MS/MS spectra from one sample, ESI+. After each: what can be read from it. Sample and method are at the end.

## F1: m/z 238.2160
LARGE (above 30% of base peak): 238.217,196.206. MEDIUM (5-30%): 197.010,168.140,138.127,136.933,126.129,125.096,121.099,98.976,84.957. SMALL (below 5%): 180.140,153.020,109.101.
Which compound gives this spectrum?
Ion formula probably C15H28NO+. It comes off at 238 s.

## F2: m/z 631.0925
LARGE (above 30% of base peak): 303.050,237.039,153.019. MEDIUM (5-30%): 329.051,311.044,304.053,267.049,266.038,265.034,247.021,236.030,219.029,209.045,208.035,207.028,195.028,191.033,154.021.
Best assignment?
[M+H]+ of C28H22O17; a weak lead is O=C(OC1C(Oc2c(-c3ccc(O)c(O)c3)oc3cc(O)cc(O)c3c2=O)OC(C(=O)O)C(O)C1O)c1cc(O)c(O)c(O)c1 or something close to it. It comes off at 241 s.
Peak formulas, by exact mass: 153.019 C7H5O4+ | 195.028 C9H7O5+ | 209.045 C10H9O5+ | 219.029 C11H7O5+ | 237.039 C11H9O6+ | 265.034 C12H9O7+ | 267.049 C12H11O7+ | 303.050 C15H11O7+ | 329.051 C13H13O10+
Chance of each structure for C28H22O17 [M+H]+: O=C(OC1C(Oc2c(-c3ccc(O)c(O)c3)oc3cc(O)cc(O)c3c2=O)OC(C(=O)O)C(O)C1O)c1cc(O)c(O)c(O)c1: 0.35 | none of these: 0.65

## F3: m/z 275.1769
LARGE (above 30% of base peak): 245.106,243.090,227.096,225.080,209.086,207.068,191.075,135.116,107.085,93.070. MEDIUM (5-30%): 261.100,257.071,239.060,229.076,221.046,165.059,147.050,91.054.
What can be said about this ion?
Probably not a sample metabolite as such: calcium adduct ion, CaC12H29NO3+. It comes off at 246 s.

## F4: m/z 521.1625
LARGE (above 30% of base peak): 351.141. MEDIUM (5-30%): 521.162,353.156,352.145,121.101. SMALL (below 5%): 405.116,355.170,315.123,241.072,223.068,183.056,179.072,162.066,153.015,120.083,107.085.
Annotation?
[M+Na]+ of C23H30O12; a weak lead is Eucaglobulin, CC(C)(O)C1CC=C(C(=O)OCC2OC(OC(=O)c3cc(O)c(O)c(O)c3)C(O)C(O)C2O)CC1 or something close to it. It comes off at 252 s.
Peak formulas, by exact mass: 107.085 C8H11+ | 121.101 C9H13+ | 351.141 C16H24NaO7+ (C7H6O5 lost) | 353.156 C16H26NaO7+ (C7H4O5 lost) | 521.162 C23H30NaO12+ precursor
Chance of each structure for C23H30O12 [M+Na]+: Eucalmaidin B, CC(C)(O)C1CC=C(C(=O)OCC2OC(Oc3c(O)cc(C(=O)O)cc3O)C(O)C(O)C2O)CC1: 0.20 | Eucaglobulin, CC(C)(O)C1CC=C(C(=O)OCC2OC(OC(=O)c3cc(O)c(O)c(O)c3)C(O)C(O)C2O)CC1: 0.13 | cypellocarpin A, CC(C)(O)C1CC=C(C(=O)OCC2OC(Oc3cc(C(=O)O)cc(O)c3O)C(O)C(O)C2O)CC1: 0.08 | none of these: 0.59

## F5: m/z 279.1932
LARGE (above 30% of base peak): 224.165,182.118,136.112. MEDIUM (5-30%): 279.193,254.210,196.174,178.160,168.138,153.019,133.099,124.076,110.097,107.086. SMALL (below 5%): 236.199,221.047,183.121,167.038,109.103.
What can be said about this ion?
Not annotated. It comes off at 254 s.

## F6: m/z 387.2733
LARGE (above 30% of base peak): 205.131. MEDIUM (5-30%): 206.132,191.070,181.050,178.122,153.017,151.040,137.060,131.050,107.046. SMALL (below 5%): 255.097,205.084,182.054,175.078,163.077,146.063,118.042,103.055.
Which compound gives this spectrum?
The ion is C20H36N4NaO2+. A better scan would help confirm this. It comes off at 263 s.
Peak formulas, by exact mass: 103.055 C8H7+ | 107.046 C5H8NaO+ | 131.050 C9H7O+ | 137.060 C8H9O2+ | 205.131 C10H18N2NaO+ (C10H18N2O lost)

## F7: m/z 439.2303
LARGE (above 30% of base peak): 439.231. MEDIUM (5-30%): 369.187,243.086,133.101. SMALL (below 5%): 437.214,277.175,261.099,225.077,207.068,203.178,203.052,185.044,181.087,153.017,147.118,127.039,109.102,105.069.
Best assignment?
C21H36NaO8+; most likely C21H36O8 as [M+Na]+. No structure assigned. A better scan would help confirm this. It comes off at 264 s.
Peak formulas, by exact mass: 109.102 C8H13+ | 127.039 C6H7O3+ | 133.101 C10H13+ | 153.017 C5H6NaO4+ | 185.044 C8H9O5+ | 203.052 C6H12NaO6+ | 225.077 C11H13O5+ | 243.086 C11H15O6+ (C10H21NaO2 lost) | 369.187 C17H30NaO7+ (C4H6O lost) | 439.231 C21H36NaO8+ precursor

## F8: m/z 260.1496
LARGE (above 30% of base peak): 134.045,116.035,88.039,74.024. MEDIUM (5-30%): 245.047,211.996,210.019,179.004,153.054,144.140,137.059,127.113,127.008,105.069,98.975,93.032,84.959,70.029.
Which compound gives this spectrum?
Likely Asp-C8:0, CCCCCCCC(=O)NC(CC(=O)O)C(=O)O (C12H21NO5, [M+H]+). Likely class: Carboxylic acids and derivatives. It comes off at 283 s.
Peak formulas, by exact mass: 70.029 C3H4NO+ (C9H18O4 lost) | 74.024 C2H4NO2+ (C10H18O3 lost) | 88.039 C3H6NO2+ (C9H16O3 lost) | 116.035 C4H6NO3+ (C8H16O2 lost) | 134.045 C4H8NO4+ (C8H14O lost) | 137.059 C8H9O2+ (C4H13NO3 lost)
Chance of each structure for C12H21NO5 [M+H]+: Asp-C8:0, CCCCCCCC(=O)NC(CC(=O)O)C(=O)O: 0.71 | 2-(4,5-dimethylhexanoylamino)butanedioic acid, CC(C)C(C)CCC(=O)NC(CC(=O)O)C(=O)O: 0.03 | none of these: 0.26

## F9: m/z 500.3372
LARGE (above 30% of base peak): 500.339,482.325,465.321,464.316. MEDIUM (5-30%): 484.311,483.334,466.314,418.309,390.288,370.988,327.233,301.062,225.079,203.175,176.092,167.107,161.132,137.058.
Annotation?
Ion formula probably C30H46NO5+. It comes off at 290 s.
Peak formulas, by exact mass: 161.132 C12H17+ | 167.107 C10H15O2+ | 176.092 C7H14NO4+ | 327.233 C22H31O2+ (C8H15NO3 lost) | 464.316 C30H42NO3+ (2 H2O lost) | 482.325 C30H44NO4+ (H2O lost) | 483.334 C30H45NO4+• | 500.339 C30H46NO5+ precursor

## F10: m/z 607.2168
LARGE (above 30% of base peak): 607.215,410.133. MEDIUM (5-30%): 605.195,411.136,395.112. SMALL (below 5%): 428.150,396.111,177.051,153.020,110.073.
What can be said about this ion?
C31H36NaO11+; most likely C31H36O11 as [M+Na]+. No structure assigned. It comes off at 294 s.
Peak formulas, by exact mass: 410.133 C21H23NaO7+• | 607.215 C31H36NaO11+ precursor
Chance of each structure for C31H36O11 [M+Na]+: buddlenol B, COc1cc(C(O)C(CO)Oc2c(OC)cc(C3Oc4c(OC)cc(C=CCO)cc4C3CO)cc2OC)ccc1O: 0.25 | Hedyotol C, COc1cc(C(O)C(CO)Oc2c(OC)cc(C3OCC4C(c5ccc(O)c(OC)c5)OCC34)cc2OC)ccc1O: 0.23 | none of these: 0.52

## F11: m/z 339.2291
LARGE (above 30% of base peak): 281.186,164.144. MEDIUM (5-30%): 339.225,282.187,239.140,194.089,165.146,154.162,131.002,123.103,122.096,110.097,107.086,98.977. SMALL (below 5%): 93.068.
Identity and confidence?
The ion is C21H32NaO2+. This ion alone may not settle the call. Much of the strong signal is not assigned to this ion. It comes off at 299 s.

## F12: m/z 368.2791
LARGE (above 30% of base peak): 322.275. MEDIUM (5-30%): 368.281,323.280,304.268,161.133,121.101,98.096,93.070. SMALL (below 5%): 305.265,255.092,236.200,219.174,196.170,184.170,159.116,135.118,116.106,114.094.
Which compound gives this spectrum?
Formula candidates: C21H38NO4+ (score 0.92, explains 47%). Top candidate: [M+H]+ of C21H37NO4. Assuming C21H38NO4+: fragments: 322.275 C20H36NO2+, 161.133 C12H17+, 121.101 C9H13+, 98.096 C6H12N+, 93.070 C7H9+. It comes off at 300 s.

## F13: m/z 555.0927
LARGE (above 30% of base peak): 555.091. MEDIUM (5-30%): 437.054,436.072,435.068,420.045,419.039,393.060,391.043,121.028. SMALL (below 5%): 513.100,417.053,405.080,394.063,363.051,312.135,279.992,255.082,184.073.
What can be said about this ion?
C30H19O11+; most likely C30H18O11 as [M+H]+. No structure assigned. It comes off at 301 s.

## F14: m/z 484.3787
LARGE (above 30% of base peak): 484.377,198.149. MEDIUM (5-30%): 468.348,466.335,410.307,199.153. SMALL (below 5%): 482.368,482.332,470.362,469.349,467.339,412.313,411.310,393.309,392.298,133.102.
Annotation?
Formula candidates: C31H50NO3+ (score 0.57, explains 46%). Top candidate: [M+H]+ of C31H49NO3. Assuming C31H50NO3+: fragments: 470.362 C30H48NO3+, 468.348 C30H46NO3+, 410.307 C27H40NO2+, 198.149 C11H20NO2+. It comes off at 319 s.

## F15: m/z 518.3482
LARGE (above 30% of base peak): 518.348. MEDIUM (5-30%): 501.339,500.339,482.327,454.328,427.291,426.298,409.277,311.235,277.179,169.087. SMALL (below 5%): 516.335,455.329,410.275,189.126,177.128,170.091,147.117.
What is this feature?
Ion formula probably C30H48NO6+. It comes off at 323 s.

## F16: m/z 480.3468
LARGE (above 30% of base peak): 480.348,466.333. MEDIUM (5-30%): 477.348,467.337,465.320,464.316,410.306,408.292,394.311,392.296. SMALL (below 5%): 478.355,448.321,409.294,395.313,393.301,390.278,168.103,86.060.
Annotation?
Formula candidates: C31H46NO3+ (score 0.76, explains 67%). Top candidate: [M+H]+ of C31H45NO3. Assuming C31H46NO3+: fragments: 466.333 C30H44NO3+, 464.316 C30H42NO3+, 410.306 C27H40NO2+, 408.292 C27H38NO2+, 394.311 C27H40NO+, 392.296 C27H38NO+, 390.278 C27H36NO+, 86.060 C4H8NO+. It comes off at 330 s.

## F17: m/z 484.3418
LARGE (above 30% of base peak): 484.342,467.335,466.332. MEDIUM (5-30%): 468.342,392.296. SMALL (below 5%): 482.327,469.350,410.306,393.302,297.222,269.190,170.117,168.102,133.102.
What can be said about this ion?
C30H46NO4+; most likely C30H45NO4 as [M+H]+. No structure assigned. It comes off at 332 s.
Peak formulas, by exact mass: 392.296 C27H38NO+ (C3H8O3 lost) | 410.306 C27H40NO2+ (C3H6O2 lost) | 466.332 C30H44NO3+ (H2O lost) | 484.342 C30H46NO4+ precursor

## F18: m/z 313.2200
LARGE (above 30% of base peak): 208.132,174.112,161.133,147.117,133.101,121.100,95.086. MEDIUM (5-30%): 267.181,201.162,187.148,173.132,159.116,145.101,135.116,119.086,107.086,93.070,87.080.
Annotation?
By mass alone: 107.086 C8H11+, 95.086 C7H11+, 93.070 C7H9+. It comes off at 333 s.

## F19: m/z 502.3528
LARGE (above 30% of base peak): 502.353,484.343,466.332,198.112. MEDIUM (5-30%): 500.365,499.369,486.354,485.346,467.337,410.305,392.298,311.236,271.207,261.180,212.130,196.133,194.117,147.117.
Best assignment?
C30H48NO5+; most likely C30H47NO5 as [M+H]+. No structure assigned. It comes off at 336 s.
Peak formulas, by exact mass: 147.117 C11H15+ | 194.117 C11H16NO2+ | 196.133 C11H18NO2+ | 271.207 C19H27O+ | 311.236 C22H31O+ (C8H17NO4 lost) | 410.305 C27H40NO2+ (C3H8O3 lost) | 466.332 C30H44NO3+ (2 H2O lost) | 484.343 C30H46NO4+ (H2O lost) | 502.353 C30H48NO5+ precursor

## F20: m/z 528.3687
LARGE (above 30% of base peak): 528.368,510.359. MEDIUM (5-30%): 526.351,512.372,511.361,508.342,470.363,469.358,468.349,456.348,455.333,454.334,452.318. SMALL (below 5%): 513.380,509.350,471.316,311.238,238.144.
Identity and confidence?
C32H50NO5+; most likely C32H49NO5 as [M+H]+. No structure assigned. A better scan would help confirm this. It comes off at 349 s.
Peak formulas, by exact mass: 238.144 C13H20NO3+ | 311.238 C22H31O+ | 452.318 C29H42NO3+ (C3H8O2 lost) | 454.334 C29H44NO3+ (C3H6O2 lost) | 456.348 C29H46NO3+ (C3H4O2 lost) | 468.349 C30H46NO3+ (C2H4O2 lost) | 470.363 C30H48NO3+ (C2H2O2 lost) | 510.359 C32H48NO4+ (H2O lost) | 528.368 C32H50NO5+ precursor

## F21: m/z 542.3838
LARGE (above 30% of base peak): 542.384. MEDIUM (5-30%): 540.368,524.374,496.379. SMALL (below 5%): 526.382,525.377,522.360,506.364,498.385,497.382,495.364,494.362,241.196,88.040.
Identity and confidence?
Ion formula probably C33H52NO5+. It comes off at 350 s.

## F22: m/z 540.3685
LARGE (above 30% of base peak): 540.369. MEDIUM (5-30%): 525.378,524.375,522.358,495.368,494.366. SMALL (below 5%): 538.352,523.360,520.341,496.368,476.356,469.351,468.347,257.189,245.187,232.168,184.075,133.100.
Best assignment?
Ion formula probably C33H50NO5+. It comes off at 355 s.

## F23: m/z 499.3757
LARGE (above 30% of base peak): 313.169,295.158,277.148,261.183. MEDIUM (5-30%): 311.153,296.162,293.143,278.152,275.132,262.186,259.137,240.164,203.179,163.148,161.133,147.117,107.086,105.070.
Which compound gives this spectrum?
The ion is C30H52NaO4+. Much of the strong signal is not assigned to this ion. It comes off at 361 s.

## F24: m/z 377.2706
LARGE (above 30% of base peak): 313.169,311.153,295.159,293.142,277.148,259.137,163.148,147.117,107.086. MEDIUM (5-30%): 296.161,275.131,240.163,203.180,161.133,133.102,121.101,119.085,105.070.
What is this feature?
By mass alone: 163.148 C12H19+, 161.133 C12H17+, 147.117 C11H15+, 133.102 C10H13+, 121.101 C9H13+, 119.085 C9H11+, 107.086 C8H11+, 105.070 C8H9+. It comes off at 361 s.

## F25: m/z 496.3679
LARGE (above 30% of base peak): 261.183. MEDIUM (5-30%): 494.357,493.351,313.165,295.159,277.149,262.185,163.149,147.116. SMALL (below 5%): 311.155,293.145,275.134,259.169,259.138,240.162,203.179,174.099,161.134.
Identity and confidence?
By mass alone: 163.149 C12H19+, 147.116 C11H15+. It comes off at 364 s.

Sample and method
Organism listed for the study: Acinonyx jubatus
Instrument: maXis
Sample metadata: method: C18 positive ESI maXis
Title: SEED - Cheetah diet / liver necrosis study -- data with LC RT shift
MassIVE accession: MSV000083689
